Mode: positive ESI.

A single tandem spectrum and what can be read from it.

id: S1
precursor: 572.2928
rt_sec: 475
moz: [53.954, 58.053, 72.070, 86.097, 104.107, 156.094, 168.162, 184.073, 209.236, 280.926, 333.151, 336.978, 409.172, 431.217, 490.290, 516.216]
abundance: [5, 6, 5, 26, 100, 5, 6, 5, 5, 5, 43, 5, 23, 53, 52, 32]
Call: Best ion formula, uncertain: C25H42N5O10+. This spectrum alone may not be enough to confirm it. (p = 0.73).
Annotated peaks: m/z 86.097 C5H12N+; m/z 104.107 C5H14NO+; m/z 333.151 C10H25N2O10+; m/z 409.172 C18H25N4O7+; m/z 431.217 C23H31N2O6+
